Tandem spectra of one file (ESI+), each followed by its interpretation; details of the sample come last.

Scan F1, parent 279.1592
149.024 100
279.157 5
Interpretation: Ion C16H23O4+, likely [M+H]+ of C16H22O4; structure open. Class: Benzene and substituted derivatives. (p = 0.81). It comes off at 22.3 min.
Structure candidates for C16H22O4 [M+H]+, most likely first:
  Dibutyl phthalate, CCCCOC(=O)c1ccccc1C(=O)OCCCC (0.30)
  Octyl hydrogen phthalate, CCCCCCCCOC(=O)c1ccccc1C(=O)O (0.07)
  Diisobutyl phthalate, CC(C)COC(=O)c1ccccc1C(=O)OCC(C)C (0.06)
  other (0.57)
Fragment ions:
  149.024: C8H5O3+
  279.157: C16H23O4+ precursor

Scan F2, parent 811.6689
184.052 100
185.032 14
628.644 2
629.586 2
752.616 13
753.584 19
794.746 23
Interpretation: Likely the lipid SM 42:3;O2 (C47H91N2O6P, [M+H]+). A better scan would help confirm this. (p = 0.74). It comes off at 22.0 min.
Fragment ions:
  185.032: C3H10N2O5P+

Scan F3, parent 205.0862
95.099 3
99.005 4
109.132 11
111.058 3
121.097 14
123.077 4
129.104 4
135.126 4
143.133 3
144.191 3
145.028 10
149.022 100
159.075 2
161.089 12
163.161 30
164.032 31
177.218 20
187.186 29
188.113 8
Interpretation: Tentative composition C12H13O3+. A better scan would help confirm this. Some main peaks are unassigned, so the spectrum may be mixed. It comes off at 22.3 min.

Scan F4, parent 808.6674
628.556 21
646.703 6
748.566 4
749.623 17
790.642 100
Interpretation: Tentative composition C48H90NO8+. A better scan would help confirm this. Some main peaks are unassigned, so the spectrum may be mixed. It comes off at 22.4 min.

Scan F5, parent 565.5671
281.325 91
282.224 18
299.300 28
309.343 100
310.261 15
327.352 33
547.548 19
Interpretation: Composition C36H73N2O2+; not identified further. A better scan would help confirm this. Some main peaks are unassigned, so the spectrum may be mixed. It comes off at 22.7 min.

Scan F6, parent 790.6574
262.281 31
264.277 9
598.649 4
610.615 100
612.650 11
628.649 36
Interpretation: A weak lead: HexCer 42:3;O2, C48H89NO8, [M+H-H2O]+. A better scan would help confirm this. (p = 0.53). It comes off at 22.4 min.
Fragment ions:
  610.615: C39H80NO3+

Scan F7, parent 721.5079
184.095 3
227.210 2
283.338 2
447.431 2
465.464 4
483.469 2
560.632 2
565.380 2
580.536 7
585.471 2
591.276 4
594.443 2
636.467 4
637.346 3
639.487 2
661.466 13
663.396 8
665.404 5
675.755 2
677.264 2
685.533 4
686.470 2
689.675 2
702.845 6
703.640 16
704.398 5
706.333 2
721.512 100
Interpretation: Mass differences fit H2O + NH3 to 686.470, HCl to 685.533. It comes off at 22.2 min.

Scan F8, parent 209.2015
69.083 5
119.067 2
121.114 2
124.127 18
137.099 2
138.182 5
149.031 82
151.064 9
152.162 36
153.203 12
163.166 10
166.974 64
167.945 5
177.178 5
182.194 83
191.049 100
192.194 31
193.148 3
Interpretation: Composition C13H25N2+; not identified further. A better scan would help confirm this. Some main peaks are unassigned, so the spectrum may be mixed. It comes off at 22.5 min.

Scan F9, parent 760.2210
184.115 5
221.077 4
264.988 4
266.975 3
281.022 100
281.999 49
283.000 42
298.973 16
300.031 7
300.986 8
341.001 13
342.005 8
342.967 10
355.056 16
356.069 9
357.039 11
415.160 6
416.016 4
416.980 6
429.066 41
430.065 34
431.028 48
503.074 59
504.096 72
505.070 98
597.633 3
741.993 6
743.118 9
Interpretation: Likely siloxane background ion. A better scan would help confirm this. (p = 0.93). It comes off at 22.6 min.

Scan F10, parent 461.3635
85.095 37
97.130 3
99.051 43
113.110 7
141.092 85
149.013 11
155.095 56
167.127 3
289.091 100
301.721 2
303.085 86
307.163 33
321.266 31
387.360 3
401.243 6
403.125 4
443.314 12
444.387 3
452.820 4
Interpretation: Composition C29H49O4+; not identified further. A better scan would help confirm this. Some main peaks are unassigned, so the spectrum may be mixed. It comes off at 22.2 min.

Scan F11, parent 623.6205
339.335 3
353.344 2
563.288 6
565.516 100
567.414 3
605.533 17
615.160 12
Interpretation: Likely inorganic or metal-containing ion. A better scan would help confirm this. (p = 0.78). It comes off at 22.7 min.

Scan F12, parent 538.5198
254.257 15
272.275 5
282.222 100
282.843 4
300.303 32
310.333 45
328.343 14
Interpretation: Tentative composition C34H68NO3+. It comes off at 22.2 min.

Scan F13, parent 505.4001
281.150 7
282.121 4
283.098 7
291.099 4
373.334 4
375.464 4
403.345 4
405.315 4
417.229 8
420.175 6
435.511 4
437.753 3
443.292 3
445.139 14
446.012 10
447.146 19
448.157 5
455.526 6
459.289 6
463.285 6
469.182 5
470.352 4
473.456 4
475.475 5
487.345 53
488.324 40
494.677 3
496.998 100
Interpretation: Tentative composition C30H53N2O4+. A better scan would help confirm this. Some main peaks are unassigned, so the spectrum may be mixed. It comes off at 22.6 min.

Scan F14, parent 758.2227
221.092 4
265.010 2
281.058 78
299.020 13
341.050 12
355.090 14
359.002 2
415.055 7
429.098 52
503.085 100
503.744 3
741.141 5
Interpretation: Likely siloxane background ion. A better scan would help confirm this. (p = 0.93). It comes off at 22.6 min.

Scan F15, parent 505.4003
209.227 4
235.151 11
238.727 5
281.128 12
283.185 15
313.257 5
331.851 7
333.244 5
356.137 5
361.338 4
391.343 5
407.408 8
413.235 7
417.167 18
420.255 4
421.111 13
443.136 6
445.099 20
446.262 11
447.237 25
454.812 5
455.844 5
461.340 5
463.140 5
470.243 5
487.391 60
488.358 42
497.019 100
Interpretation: Tentative composition C30H53N2O4+. A better scan would help confirm this. It comes off at 22.3 min.

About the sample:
Mass spectrometer: LTQ Velos ETD
Method: lipidomics LC-MS/MS positive mode
Run type: pooled QC
Study: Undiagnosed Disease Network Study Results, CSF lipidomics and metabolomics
